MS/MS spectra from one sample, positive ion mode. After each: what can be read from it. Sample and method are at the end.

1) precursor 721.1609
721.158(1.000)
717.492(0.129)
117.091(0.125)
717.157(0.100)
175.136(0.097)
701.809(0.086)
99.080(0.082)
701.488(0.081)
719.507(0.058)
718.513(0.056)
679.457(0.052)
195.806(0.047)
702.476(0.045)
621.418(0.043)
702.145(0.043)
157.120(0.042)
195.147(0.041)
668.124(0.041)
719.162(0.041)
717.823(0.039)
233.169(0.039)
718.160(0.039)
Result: Low-mass fragments fit 117.091 C6H13O2+, 99.080 C6H11O+. Formula: undetermined. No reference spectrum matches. RT 9.8 min.

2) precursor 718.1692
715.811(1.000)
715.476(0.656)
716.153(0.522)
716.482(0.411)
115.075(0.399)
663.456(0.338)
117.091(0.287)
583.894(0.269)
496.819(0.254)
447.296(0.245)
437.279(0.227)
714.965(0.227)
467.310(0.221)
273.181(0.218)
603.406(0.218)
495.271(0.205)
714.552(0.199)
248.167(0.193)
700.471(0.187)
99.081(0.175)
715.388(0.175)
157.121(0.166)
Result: Low-mass fragments fit 117.091 C6H13O2+, 99.081 C6H11O+. Formula: undetermined. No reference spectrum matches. RT 10.1 min.

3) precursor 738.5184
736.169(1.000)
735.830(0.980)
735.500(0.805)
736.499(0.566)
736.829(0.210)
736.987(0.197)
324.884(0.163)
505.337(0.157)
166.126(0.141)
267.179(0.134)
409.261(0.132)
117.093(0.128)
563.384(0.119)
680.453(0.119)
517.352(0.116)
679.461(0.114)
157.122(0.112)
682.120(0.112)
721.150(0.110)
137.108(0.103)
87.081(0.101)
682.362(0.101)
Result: Low-mass fragments fit 157.122 C9H17O2+, 87.081 C5H11O+. Formula: undetermined. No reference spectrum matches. RT 10.1 min.

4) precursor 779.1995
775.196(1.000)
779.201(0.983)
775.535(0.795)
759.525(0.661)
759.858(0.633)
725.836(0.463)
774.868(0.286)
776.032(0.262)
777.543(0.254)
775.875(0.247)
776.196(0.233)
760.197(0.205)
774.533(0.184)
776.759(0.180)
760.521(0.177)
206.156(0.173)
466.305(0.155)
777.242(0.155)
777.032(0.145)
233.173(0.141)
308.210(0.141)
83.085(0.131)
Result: Best ion formula, uncertain: C33H40NaO20+. RT 10.5 min.

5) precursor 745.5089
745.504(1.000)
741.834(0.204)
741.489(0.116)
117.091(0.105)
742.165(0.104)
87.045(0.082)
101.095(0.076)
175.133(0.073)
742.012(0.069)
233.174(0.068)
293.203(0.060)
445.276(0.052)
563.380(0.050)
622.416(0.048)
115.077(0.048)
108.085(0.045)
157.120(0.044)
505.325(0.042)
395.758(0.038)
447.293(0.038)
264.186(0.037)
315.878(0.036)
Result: Low-mass fragments fit 117.091 C6H13O2+, 87.045 C4H7O2+. Formula: undetermined. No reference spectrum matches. RT 9.4 min.

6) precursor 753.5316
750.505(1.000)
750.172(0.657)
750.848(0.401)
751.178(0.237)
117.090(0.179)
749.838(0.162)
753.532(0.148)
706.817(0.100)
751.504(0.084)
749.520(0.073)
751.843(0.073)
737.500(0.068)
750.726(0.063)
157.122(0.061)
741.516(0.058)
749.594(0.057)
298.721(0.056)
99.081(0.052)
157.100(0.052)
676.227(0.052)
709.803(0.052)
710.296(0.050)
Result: Low-mass fragments fit 157.122 C9H17O2+, 157.100 C12H13+, 99.081 C6H11O+. Formula: undetermined. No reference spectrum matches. RT 10.0 min.

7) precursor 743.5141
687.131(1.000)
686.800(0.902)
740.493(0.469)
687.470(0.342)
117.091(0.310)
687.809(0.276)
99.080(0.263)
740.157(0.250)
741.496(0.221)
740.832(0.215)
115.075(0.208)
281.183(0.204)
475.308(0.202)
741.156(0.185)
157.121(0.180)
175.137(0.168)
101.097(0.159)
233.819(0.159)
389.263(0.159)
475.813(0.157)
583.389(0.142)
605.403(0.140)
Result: Low-mass fragments fit 117.091 C6H13O2+, 115.075 C6H11O2+. Formula: undetermined. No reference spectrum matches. RT 9.7 min.

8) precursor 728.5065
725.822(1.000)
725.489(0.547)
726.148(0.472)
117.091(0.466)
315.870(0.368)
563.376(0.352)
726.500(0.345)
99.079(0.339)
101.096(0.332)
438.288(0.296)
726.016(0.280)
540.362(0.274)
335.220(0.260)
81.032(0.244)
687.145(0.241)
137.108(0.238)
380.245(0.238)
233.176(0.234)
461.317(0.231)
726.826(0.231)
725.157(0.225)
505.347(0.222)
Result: Low-mass fragments fit 137.108 C8H13N2+, 117.091 C6H13O2+, 101.096 C6H13O+. Formula: undetermined. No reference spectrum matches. RT 9.7 min.

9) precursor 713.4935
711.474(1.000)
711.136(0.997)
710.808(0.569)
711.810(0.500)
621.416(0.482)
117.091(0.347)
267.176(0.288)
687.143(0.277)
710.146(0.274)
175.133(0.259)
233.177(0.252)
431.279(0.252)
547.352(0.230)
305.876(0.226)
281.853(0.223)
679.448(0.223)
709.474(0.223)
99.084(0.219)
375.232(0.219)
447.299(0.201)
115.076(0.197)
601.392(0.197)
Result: Low-mass fragments fit 115.076 C6H11O2+. Formula: undetermined. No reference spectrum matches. RT 9.7 min.

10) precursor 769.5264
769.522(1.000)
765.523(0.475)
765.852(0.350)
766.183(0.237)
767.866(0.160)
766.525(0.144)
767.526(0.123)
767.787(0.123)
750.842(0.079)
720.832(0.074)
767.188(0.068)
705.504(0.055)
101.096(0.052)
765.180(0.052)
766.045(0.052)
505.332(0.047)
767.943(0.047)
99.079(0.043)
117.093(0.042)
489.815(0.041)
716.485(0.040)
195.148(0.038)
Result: Low-mass fragments fit 101.096 C6H13O+. Formula: undetermined. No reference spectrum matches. RT 9.9 min.
